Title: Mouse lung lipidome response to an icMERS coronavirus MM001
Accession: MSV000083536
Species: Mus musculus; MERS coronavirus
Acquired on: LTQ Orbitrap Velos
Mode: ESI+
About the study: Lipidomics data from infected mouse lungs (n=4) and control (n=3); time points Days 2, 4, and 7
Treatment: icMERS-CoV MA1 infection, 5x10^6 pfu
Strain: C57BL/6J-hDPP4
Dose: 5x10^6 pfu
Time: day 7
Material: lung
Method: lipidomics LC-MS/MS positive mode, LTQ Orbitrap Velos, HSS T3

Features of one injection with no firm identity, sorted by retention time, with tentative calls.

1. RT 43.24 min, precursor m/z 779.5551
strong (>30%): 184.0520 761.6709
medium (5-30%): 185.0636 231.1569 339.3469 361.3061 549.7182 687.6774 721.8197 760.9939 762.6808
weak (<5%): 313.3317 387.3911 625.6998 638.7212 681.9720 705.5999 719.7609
A weak lead: PS 34:1, C40H76NO10P, [M+NH4]+.
Assigned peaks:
361.3061 C19H41N2O4+

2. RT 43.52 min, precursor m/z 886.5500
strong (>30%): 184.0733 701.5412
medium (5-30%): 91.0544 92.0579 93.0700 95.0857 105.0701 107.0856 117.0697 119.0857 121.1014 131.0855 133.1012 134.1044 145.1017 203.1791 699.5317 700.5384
Fragments with one fitting formula: 145.1017 C11H13+, 133.1012 C10H13+, 131.0855 C10H11+, 121.1014 C9H13+, 119.0857 C9H11+, 117.0697 C9H9+, 107.0856 C8H11+, 105.0701 C8H9+, 95.0857 C7H11+, 93.0700 C7H9+, 91.0544 C7H7+. Formula: undetermined. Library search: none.

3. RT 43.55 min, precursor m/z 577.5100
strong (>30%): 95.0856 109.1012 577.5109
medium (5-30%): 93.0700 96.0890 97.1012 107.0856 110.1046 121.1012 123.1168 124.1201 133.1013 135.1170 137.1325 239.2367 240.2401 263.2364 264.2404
Fragments with one fitting formula: 137.1325 C10H17+, 135.1170 C10H15+, 133.1013 C10H13+, 123.1168 C9H15+, 121.1012 C9H13+, 109.1012 C8H13+, 107.0856 C8H11+, 97.1012 C7H13+, 95.0856 C7H11+, 93.0700 C7H9+. Tentative formulas, best first: C37H70O2P+, score 0.75. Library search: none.

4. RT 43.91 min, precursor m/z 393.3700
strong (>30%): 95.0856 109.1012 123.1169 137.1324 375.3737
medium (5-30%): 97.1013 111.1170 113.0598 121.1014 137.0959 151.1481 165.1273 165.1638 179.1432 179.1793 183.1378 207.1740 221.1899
Fragments with one fitting formula: 165.1638 C12H21+, 151.1481 C11H19+, 137.1324 C10H17+, 123.1169 C9H15+, 121.1014 C9H13+, 111.1170 C8H15+, 109.1012 C8H13+, 97.1013 C7H13+, 95.0856 C7H11+. Formula: undetermined. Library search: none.

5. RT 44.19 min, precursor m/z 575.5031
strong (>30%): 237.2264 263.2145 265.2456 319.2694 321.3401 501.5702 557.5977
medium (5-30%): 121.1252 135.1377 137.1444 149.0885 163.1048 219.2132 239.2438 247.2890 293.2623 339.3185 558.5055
Ion formula probably C37H67O4+.

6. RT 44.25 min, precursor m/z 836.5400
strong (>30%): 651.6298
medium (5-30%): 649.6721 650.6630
Ion formula C46H79NO10P+; adduct and structure open. This scan alone may not settle the call. Some main peaks are unassigned, so the spectrum may be mixed.

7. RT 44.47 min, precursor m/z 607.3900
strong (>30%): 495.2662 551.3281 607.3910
Ion formula probably C38H56O4P+.
Assigned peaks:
495.2662 C30H40O4P+
551.3281 C34H48O4P+ loss of C4H8
607.3910 C38H56O4P+ precursor
Candidates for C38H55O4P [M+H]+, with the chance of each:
0.14 CC(C)(C)c1ccc(OP(=O)(Oc2ccc(C(C)(C)C)cc2C(C)(C)C)Oc2ccc(C(C)(C)C)cc2C(C)(C)C)cc1 (in silico)
0.86 something else

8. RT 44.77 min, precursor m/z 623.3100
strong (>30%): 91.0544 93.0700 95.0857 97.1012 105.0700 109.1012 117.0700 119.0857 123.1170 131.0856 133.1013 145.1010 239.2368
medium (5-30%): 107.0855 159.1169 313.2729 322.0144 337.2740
Fragments with one fitting formula: 159.1169 C12H15+, 145.1010 C11H13+, 133.1013 C10H13+, 131.0856 C10H11+, 123.1170 C9H15+, 119.0857 C9H11+, 117.0700 C9H9+, 109.1012 C8H13+, 107.0855 C8H11+, 105.0700 C8H9+, 97.1012 C7H13+, 95.0857 C7H11+, 93.0700 C7H9+, 91.0544 C7H7+. Formula: undetermined. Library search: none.

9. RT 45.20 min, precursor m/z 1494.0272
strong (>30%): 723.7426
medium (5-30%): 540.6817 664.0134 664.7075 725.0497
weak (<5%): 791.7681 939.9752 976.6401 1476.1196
Ion formula probably C80H151O20P2+. Another ion of the same compound would help confirm this. Some main peaks are unassigned, so the spectrum may be mixed.

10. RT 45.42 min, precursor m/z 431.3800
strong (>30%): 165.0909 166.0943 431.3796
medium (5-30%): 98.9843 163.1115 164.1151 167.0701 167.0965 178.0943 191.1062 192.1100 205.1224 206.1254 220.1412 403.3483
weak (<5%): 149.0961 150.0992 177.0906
Losses from the precursor: C2H4 to 403.3483. Formula: undetermined. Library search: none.

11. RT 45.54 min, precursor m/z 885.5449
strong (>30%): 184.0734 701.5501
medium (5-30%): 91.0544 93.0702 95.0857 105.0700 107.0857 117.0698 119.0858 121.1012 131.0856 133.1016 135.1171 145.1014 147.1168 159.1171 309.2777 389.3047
Fragments with one fitting formula: 159.1171 C12H15+, 147.1168 C11H15+, 145.1014 C11H13+, 135.1171 C10H15+, 133.1016 C10H13+, 131.0856 C10H11+, 121.1012 C9H13+, 119.0858 C9H11+, 117.0698 C9H9+, 107.0857 C8H11+, 105.0700 C8H9+, 95.0857 C7H11+, 93.0702 C7H9+, 91.0544 C7H7+. Formula: undetermined. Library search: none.

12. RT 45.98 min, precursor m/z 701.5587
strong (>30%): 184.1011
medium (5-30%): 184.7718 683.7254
A weak lead: SM 34:2;O2, C39H77N2O6P, [M+H]+. Another ion of the same compound would help confirm this.

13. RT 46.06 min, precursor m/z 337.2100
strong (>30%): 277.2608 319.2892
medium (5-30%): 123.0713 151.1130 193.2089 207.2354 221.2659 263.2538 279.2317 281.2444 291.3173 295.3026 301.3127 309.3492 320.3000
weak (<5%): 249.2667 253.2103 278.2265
Ion formula C18H29N2O4+; adduct and structure open. This scan alone may not settle the call. Some main peaks are unassigned, so the spectrum may be mixed.

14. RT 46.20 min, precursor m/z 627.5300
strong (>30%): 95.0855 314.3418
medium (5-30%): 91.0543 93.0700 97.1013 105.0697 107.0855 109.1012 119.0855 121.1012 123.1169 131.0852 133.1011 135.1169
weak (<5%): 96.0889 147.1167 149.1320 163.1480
Ion formula probably C41H71O4+.
Assigned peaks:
91.0543 C7H7+
93.0700 C7H9+
95.0855 C7H11+
97.1013 C7H13+
105.0697 C8H9+
107.0855 C8H11+
109.1012 C8H13+
119.0855 C9H11+
121.1012 C9H13+
123.1169 C9H15+
131.0852 C10H11+
133.1011 C10H13+
135.1169 C10H15+

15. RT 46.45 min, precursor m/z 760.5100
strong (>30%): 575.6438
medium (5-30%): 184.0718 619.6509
Ion formula probably C40H75NO10P+. Some main peaks are unassigned, so the spectrum may be mixed.

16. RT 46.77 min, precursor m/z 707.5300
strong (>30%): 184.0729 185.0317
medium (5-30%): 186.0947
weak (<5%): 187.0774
Probably PC 29:1, C37H72NO8P, as [M+NH4]+.
Assigned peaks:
184.0729 C5H15NO4P+
185.0317 C3H10N2O5P+

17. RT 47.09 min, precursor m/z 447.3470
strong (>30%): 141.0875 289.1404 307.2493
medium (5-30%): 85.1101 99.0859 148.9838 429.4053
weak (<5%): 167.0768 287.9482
Ion formula probably C28H47O4+. Some main peaks are unassigned, so the spectrum may be mixed.

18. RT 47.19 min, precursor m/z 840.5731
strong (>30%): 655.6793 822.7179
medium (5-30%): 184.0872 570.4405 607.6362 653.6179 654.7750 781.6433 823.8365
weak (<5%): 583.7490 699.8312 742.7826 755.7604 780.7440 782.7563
Ion formula probably C46H83NO10P+. Some main peaks are unassigned, so the spectrum may be mixed.

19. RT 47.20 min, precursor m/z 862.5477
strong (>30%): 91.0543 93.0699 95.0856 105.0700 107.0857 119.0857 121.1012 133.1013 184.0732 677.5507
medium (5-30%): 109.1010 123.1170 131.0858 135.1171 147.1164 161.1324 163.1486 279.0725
Fragments with one fitting formula: 163.1486 C12H19+, 161.1324 C12H17+, 147.1164 C11H15+, 135.1171 C10H15+, 133.1013 C10H13+, 131.0858 C10H11+, 123.1170 C9H15+, 121.1012 C9H13+, 119.0857 C9H11+, 109.1010 C8H13+, 107.0857 C8H11+, 105.0700 C8H9+, 95.0856 C7H11+, 93.0699 C7H9+, 91.0543 C7H7+. Formula: undetermined. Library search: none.

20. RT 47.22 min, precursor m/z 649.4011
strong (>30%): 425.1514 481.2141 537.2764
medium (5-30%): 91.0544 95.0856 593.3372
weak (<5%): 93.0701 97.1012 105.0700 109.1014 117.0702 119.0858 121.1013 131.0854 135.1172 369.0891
Fragments with one fitting formula: 95.0856 C7H11+, 91.0544 C7H7+. Tentative formulas, best first: C40H58O5P+, score 0.10. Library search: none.

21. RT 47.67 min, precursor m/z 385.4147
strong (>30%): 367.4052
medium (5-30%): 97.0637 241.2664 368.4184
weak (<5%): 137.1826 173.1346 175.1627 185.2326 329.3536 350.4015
Ion formula probably C24H53N2O+.
Assigned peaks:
97.0637 C6H9O+
329.3536 C20H45N2O+ loss of C4H8
367.4052 C24H51N2+ loss of H2O

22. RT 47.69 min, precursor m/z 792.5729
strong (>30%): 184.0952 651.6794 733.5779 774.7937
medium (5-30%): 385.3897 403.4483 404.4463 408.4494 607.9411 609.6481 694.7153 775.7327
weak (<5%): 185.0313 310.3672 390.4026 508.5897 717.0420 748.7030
Ion formula probably C42H83NO10P+.

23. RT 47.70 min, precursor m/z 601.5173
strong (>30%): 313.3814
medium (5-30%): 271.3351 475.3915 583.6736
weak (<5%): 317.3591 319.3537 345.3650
Ion formula C39H69O4+; adduct and structure open. This scan alone may not settle the call. Some main peaks are unassigned, so the spectrum may be mixed.

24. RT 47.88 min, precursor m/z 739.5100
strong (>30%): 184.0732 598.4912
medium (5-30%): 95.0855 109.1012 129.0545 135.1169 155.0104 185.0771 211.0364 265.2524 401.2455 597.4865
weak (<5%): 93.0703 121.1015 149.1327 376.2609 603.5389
Losses from the precursor: C2H8NO4P to 598.4912. Fragments with one fitting formula: 135.1169 C10H15+, 109.1012 C8H13+, 95.0855 C7H11+. Formula: undetermined. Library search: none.

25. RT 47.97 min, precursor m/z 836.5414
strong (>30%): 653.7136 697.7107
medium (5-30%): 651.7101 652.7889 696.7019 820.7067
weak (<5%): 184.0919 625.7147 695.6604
Ion formula C46H79NO10P+; adduct and structure open. This scan alone may not settle the call. Some main peaks are unassigned, so the spectrum may be mixed.
